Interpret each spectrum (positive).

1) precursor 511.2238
{"mzs": [71.0485,83.0489,91.0541,101.0593,119.0854,175.0155,215.0466,255.0758,275.0676,293.0923,315.0985,333.1239,393.1461,433.1719], "intensities": [0.02,0.11,0.13,0.06,1.00,0.08,0.32,0.03,0.10,0.03,0.09,0.08,0.20,0.03], "label": ["","C5H7O+","C7H7+","C5H9O2+","C9H11+","C6H8O4P+","C9H12O4P+","","C11H16O6P+","","C14H20O6P+ (C15H16 lost)","C18H22O4P+ (C11H14O2 lost)","C20H26O6P+ (C9H10 lost)",""]}
-> Ion formula probably C29H36O6P+. Observed at 1102 s.
Possible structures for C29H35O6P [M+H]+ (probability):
CC(C)(c1ccccc1)c1ccc(OP2(=O)OCC(CO)(CO)CO2)c(C(C)(C)c2ccccc2)c1 (in silico), p=10%
other, p=90%

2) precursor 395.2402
{"mzs": [81.0690,95.0851,109.1001,121.1003,137.1321,145.1001,149.1310,153.1264,161.1310,163.1464,181.0840,207.1002,385.0002,395.2399], "intensities": [0.07,0.12,0.07,0.06,0.10,0.04,0.05,0.05,0.05,0.05,0.08,0.05,0.04,1.00], "label": ["C6H9+","C7H11+","C8H13+","C9H13+","C10H17+","C11H13+","","C10H17O+","","","C8H14NaO3+","C12H15O3+ (C8H21NaO3 lost)","","C20H36NaO6+ (precursor)"]}
-> Ion formula probably C20H36NaO6+. Observed at 1198 s.

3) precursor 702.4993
{"mzs": [59.0489,73.0646,85.0638,87.0438,117.0909,145.0858], "intensities": [0.04,1.00,0.03,0.15,0.03,0.88], "label": ["C3H7O+","C4H9O+","","C4H7O2+","","C7H13O3+"]}
-> Ion formula probably C34H72NO13+. Observed at 1111 s.

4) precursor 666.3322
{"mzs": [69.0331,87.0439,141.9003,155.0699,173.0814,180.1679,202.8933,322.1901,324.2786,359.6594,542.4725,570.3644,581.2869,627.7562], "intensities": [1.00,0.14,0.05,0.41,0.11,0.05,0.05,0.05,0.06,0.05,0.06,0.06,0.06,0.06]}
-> Low-mass fragments fit 173.0814 C9H9N4+, 155.0699 C8H11O3+, 87.0439 C4H7O2+, 69.0331 C4H5O+. Observed at 878 s.

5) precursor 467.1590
{"mzs": [83.0488,98.9835,151.0153,175.0153,181.0258,199.0367,227.0456,231.0771,257.0571,283.1084,313.1206,331.1277,355.0340,411.0967], "intensities": [0.21,0.04,0.22,0.40,1.00,0.07,0.08,0.12,0.07,0.05,0.17,0.05,0.37,0.41], "label": ["C5H7O+","H4O4P+","C4H8O4P+","C6H8O4P+","C5H10O5P+","C5H12O6P+","C10H12O4P+","C10H16O4P+","C11H14O5P+","C14H20O4P+ (C5H13O5P lost)","","","C11H17O9P2+ (C8H16 lost)","C15H25O9P2+ (C4H8 lost)"]}
-> Ion formula probably C19H33O9P2+. Observed at 941 s.

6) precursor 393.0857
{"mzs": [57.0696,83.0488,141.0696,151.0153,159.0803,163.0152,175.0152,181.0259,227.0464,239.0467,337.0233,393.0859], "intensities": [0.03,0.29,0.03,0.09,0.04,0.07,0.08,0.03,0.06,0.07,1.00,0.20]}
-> Precursor loses C4H8 to 337.0233. Low-mass fragments fit 83.0488 C5H7O+. Candidate ion formulas, none certain: C15H23O8P2+ (95% of fragment height); C20H19NaO5P+ (95% of fragment height). Observed at 1087 s.

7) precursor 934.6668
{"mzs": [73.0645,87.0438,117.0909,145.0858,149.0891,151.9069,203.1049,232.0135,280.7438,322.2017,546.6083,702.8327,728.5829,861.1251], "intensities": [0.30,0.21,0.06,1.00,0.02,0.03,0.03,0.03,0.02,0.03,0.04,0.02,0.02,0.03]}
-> Low-mass fragments fit 145.0858 C7H13O3+, 117.0909 C6H13O2+, 87.0438 C4H7O2+, 73.0645 C4H9O+. Observed at 1209 s.

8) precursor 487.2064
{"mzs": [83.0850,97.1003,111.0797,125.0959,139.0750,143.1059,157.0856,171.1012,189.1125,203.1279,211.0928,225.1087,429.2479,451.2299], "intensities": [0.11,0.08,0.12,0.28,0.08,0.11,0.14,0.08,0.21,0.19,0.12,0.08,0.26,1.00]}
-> Precursor loses HCl to 451.2299. Low-mass fragments fit 171.1012 C9H15O3+, 157.0856 C8H13O3+, 143.1059 C8H15O2+, 139.0750 C8H11O2+, 125.0959 C8H13O+, 111.0797 C7H11O+, 83.0850 C6H11+. Observed at 1160 s.

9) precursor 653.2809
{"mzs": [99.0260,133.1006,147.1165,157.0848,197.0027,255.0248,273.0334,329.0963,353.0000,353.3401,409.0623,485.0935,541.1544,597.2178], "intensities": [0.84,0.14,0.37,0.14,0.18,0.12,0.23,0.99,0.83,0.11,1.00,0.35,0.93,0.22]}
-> Precursor loses C4H8 to 597.2178. Low-mass fragments fit 147.1165 C11H15+, 133.1006 C10H13+. Observed at 1290 s.

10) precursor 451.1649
{"mzs": [83.0488,117.0095,135.0202,165.0309,175.0153,231.0785,275.0680,313.1182,321.0291,331.1302,339.0412,377.0910,395.1019,433.1529], "intensities": [0.11,0.15,0.10,0.40,0.26,0.10,0.20,0.13,0.12,1.00,0.10,0.35,0.17,0.08], "label": ["C5H7O+","","C4H8O3P+","C5H10O4P+","C6H8O4P+","","","C15H22O5P+ (C4H11O3P lost)","","","","C15H23O7P2+ (C4H10O lost)","C15H25O8P2+ (C4H8 lost)","C19H31O7P2+ (H2O lost)"]}
-> Ion formula probably C19H33O8P2+. Observed at 1025 s.

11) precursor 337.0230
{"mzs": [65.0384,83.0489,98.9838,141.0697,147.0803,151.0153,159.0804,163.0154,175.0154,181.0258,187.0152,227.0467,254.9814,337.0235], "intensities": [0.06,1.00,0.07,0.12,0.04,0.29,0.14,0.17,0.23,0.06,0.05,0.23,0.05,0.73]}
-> Low-mass fragments fit 83.0489 C5H7O+, 65.0384 C5H5+. Candidate ion formulas, none certain: C11H15O8P2+ (95% of fragment height). Observed at 1089 s.

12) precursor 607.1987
{"mzs": [149.0228,159.1752,161.9621,187.8762,227.0527,261.0054,325.1271,375.0687,393.1149,403.1712,483.5717,487.3193,491.1108,607.2014], "intensities": [0.03,0.03,0.03,0.03,0.18,0.03,0.18,0.04,1.00,0.05,0.03,0.06,0.48,0.10], "label": ["","","","","C8H12NaO6+","","C16H21O7+","C16H16NaO9+","C17H22NaO9+","C20H28NaO7+","","","","C27H36NaO14+ (precursor)"]}
-> Ion formula probably C27H36NaO14+. Observed at 845 s.

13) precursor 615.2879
{"mzs": [114.9586,202.0338,255.1566,259.0879,273.1667,288.3080,339.1297,365.1094,383.1203,480.9736,497.2601,523.2394,541.2510,615.2873], "intensities": [0.01,0.01,0.14,0.01,0.37,0.01,0.02,0.05,0.07,0.01,0.02,0.13,0.01,1.00], "label": ["","","C12H24NaO4+","","C12H26NaO5+","","C17H20N2NaO4+","C18H18N2NaO5+","C18H20N2NaO6+","","C26H38N2NaO6+ (C4H6O4 lost)","C27H36N2NaO7+ (C3H8O3 lost)","","C30H44N2NaO10+ (precursor)"]}
-> Ion formula probably C30H44N2NaO10+. Observed at 795 s.

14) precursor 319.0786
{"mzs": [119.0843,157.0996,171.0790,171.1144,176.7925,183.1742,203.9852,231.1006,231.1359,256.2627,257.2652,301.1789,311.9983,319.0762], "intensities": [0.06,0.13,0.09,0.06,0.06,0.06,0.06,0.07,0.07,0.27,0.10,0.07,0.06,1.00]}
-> Ion formula C14H16NaO7+; adduct and structure open. Another ion of the same compound would help confirm this. Observed at 744 s.

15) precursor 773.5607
{"mzs": [57.0331,59.0489,69.9089,99.0795,115.0747,117.0906,146.0974,231.8221,279.7697,342.7034,542.1152,542.9354,677.4361,756.8431], "intensities": [0.07,1.00,0.06,0.07,0.12,0.34,0.09,0.06,0.07,0.07,0.06,0.07,0.07,0.07], "label": ["C3H5O+","C3H7O+","","C6H11O+","C6H11O2+","C6H13O2+","","","","","","","",""]}
-> Ion formula probably C39H81O14+. Another ion of the same compound would help confirm this. Observed at 1097 s.

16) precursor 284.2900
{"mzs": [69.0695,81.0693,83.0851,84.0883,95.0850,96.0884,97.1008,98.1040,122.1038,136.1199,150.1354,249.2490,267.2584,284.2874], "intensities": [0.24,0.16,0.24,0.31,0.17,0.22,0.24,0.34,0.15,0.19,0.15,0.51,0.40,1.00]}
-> Low-mass fragments fit 83.0851 C6H11+, 81.0693 C6H9+, 69.0695 C5H9+. Observed at 1239 s.

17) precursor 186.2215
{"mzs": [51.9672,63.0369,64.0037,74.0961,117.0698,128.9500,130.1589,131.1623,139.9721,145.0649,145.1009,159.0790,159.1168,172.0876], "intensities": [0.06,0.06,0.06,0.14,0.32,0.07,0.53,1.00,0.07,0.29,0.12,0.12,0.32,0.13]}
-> Ion formula probably C12H28N+. Much of the strong signal is not assigned to this ion. Observed at 1079 s.

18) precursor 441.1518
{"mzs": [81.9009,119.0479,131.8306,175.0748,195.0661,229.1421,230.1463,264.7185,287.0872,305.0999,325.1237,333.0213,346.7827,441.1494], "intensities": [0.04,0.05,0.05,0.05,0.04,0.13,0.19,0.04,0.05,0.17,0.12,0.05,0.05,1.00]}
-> Ion formula probably C22H26NaO8+. Observed at 756 s.

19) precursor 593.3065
{"mzs": [75.0435,81.0692,85.0643,99.0800,132.0442,143.1059,150.0550,157.1206,224.0899,225.1011,309.1255,327.1317,343.1259,401.1701], "intensities": [0.04,0.05,0.13,0.21,0.44,0.06,0.15,0.05,0.04,0.04,0.10,0.04,0.06,1.00], "label": ["C3H7O2+","C6H9+","C5H9O+","C6H11O+","C8H6NO+","C8H15O2+","C8H8NO2+","","","C14H13N2O+","","","","C21H25N2O6+ (C9H20O4 lost)"]}
-> Likely formula C30H44N2O10 ([M+H]+, ion C30H45N2O10+). Observed at 805 s.

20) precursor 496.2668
{"mzs": [93.0699,97.1009,107.0852,109.1013,125.0960,135.0804,143.1071,153.0912,157.1227,171.1019,203.1277,245.0942,263.1055,277.1201], "intensities": [0.03,0.20,0.09,0.02,0.43,0.10,0.04,0.11,0.05,0.04,0.25,0.16,0.03,1.00], "label": ["","C7H13+","C8H11+","","C8H13O+","C9H11O+","","C9H13O2+","C9H17O2+","C9H15O3+","C10H19O4+","C12H18ClO3+","","C13H22ClO4+"]}
-> Likely formula C23H39ClO8 ([M+NH4]+, ion C23H43ClNO8+). Likely class: Carboxylic acids and derivatives. Observed at 1184 s.

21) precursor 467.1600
{"mzs": [83.0490,98.9839,151.0154,175.0155,181.0260,199.0369,227.0461,231.0783,257.0575,283.1094,313.1198,355.0343,369.1824,411.0969], "intensities": [0.23,0.04,0.23,0.34,1.00,0.08,0.05,0.12,0.04,0.04,0.17,0.39,0.06,0.42], "label": ["C5H7O+","H4O4P+","C4H8O4P+","C6H8O4P+","C5H10O5P+","C5H12O6P+","C10H12O4P+","C10H16O4P+","C11H14O5P+","C14H20O4P+ (C5H13O5P lost)","C15H22O5P+ (C4H11O4P lost)","C11H17O9P2+ (C8H16 lost)","C19H30O5P+ (H3PO4 lost)","C15H25O9P2+ (C4H8 lost)"]}
-> Ion formula probably C19H33O9P2+. Observed at 1010 s.

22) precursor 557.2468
{"mzs": [193.0473,197.1148,215.1254,216.1277,339.1296,365.1104,366.1120,383.1211,384.1223,439.2180,465.1987,466.1996,483.2052,557.2462], "intensities": [0.02,0.03,0.10,0.01,0.03,0.06,0.01,0.11,0.01,0.01,0.05,0.01,0.02,1.00], "label": ["C8H10NaO4+","C9H18NaO3+","C9H20NaO4+","","C17H20N2NaO4+","C18H18N2NaO5+ (C9H20O4 lost)","","C18H20N2NaO6+ (C9H18O3 lost)","","C23H32N2NaO5+ (C4H6O4 lost)","C24H30N2NaO6+ (C3H8O3 lost)","","","C27H38N2NaO9+ (precursor)"]}
-> Likely formula C27H38N2O9 ([M+Na]+, ion C27H38N2NaO9+). Another ion of the same compound would help confirm this. Observed at 728 s.

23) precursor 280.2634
{"mzs": [81.0696,83.0854,95.0853,97.1008,109.1009,123.1168,133.1010,147.1167,149.1330,161.1324,163.1482,245.2264,263.2367,280.2633], "intensities": [0.54,0.32,0.66,0.37,0.60,0.33,0.32,0.37,0.28,0.32,0.28,1.00,0.94,0.60], "label": ["C6H9+ (C12H25NO lost)","C6H11+ (C12H23NO lost)","C7H11+ (C11H23NO lost)","C7H13+ (C11H21NO lost)","C8H13+ (C10H21NO lost)","C9H15+ (C9H19NO lost)","C10H13+ (C8H21NO lost)","C11H15+ (C7H19NO lost)","C11H17+ (C7H17NO lost)","","C12H19+ (C6H15NO lost)","C18H29+ (H2O + NH3 lost)","C18H31O+ (NH3 lost)","C18H34NO+ (precursor)"]}
-> Probably FA 18:2 amide, C18H33NO, as [M+H]+. Observed at 1233 s.

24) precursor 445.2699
{"mzs": [206.0456,240.2321,307.2719,445.2676], "intensities": [0.44,1.00,0.12,0.03], "label": ["C5H13NNaO4S+","C15H30NO+","C17H36N2NaO+ (C3H6O4S lost)","C20H42N2NaO5S+ (precursor)"]}
-> Likely CCCCCCCCCCCC(=O)NCCC[N+](C)(C)CC(O)CS(=O)(=O)[O-] or a close isomer (C20H42N2O5S, [M+Na]+). Likely class: Fatty Acyls. Observed at 835 s.
Possible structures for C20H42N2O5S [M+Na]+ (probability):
CCCCCCCCCCCC(=O)NCCC[N+](C)(C)CC(O)CS(=O)(=O)[O-], p=78%
other, p=22%

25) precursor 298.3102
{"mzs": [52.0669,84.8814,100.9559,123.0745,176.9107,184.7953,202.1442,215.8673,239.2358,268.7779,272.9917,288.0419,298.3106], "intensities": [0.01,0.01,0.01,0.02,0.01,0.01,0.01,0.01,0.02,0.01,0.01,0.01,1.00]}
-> Ion formula C19H40NO+; adduct and structure open. Observed at 1300 s.

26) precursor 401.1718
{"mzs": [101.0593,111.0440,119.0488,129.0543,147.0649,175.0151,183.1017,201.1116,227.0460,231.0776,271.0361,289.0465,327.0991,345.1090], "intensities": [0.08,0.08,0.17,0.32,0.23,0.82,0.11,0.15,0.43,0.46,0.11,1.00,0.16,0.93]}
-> Precursor loses C4H8 to 345.1090. Low-mass fragments fit 147.0649 C6H11O4+, 129.0543 C6H9O3+, 111.0440 C6H7O2+, 101.0593 C5H9O2+. Candidate ion formulas, none certain: C19H30O7P+ (92% of fragment height); C24H26NaO4+ (92% of fragment height). Observed at 985 s.

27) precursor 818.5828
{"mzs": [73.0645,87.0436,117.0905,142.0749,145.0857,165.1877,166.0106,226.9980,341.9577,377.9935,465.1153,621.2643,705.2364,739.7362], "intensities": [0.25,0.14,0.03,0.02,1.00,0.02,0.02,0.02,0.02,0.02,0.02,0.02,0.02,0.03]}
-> Low-mass fragments fit 145.0857 C7H13O3+, 87.0436 C4H7O2+, 73.0645 C4H9O+. Observed at 1163 s.

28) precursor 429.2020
{"mzs": [100.0390,102.0547,135.0803,147.0803,161.0960,173.0960,218.1167,234.1123,401.2071], "intensities": [0.03,0.37,0.32,0.05,0.11,0.33,0.03,1.00,0.06], "label": ["","C4H8NO2+","C9H11O+","C10H11O+","C11H13O+","C12H13O+","","C13H16NO3+ (C10H13NO3 lost)","C22H29N2O5+ (CO lost)"]}
-> Likely formula C23H28N2O6 ([M+H]+, ion C23H29N2O6+). Observed at 708 s.
Possible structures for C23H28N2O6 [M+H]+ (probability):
CC(C)(c1ccc(OCC(O)CNC=O)cc1)c1ccc(OCC2CNC(=O)O2)cc1 (in silico), p=15%
other, p=85%

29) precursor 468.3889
{"mzs": [57.0697,71.0852,85.1008,89.0595,133.0858,177.1103,198.9645,199.9657,242.9547,243.9554,311.0877,312.0924,355.0786,356.0837], "intensities": [0.14,0.17,0.20,1.00,0.48,0.07,0.45,0.07,0.29,0.08,0.17,0.28,0.14,0.29], "label": ["C4H9+","C5H11+","C6H13+","","","","","","","","","","",""]}
-> Tentatively Hexaethylene glycol monododecyl ether, CCCCCCCCCCCCOCCOCCOCCOCCOCCOCCO or a related isomer (C24H50O7, [M+NH4]+). Likely class: Organooxygen compounds. Observed at 1188 s.
Possible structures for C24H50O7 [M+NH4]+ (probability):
Hexaethylene glycol monododecyl ether, CCCCCCCCCCCCOCCOCCOCCOCCOCCOCCO, p=32%
other, p=68%

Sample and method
Source given for the study: environmental samples
Mass spectrometer: Q Exactive
Preparation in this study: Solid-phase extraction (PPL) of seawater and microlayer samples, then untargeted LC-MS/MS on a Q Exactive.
Sample metadata: setting: seaspray mesocosm; material: sea surface microlayer; extract: solid-phase extraction (PPL)
Title: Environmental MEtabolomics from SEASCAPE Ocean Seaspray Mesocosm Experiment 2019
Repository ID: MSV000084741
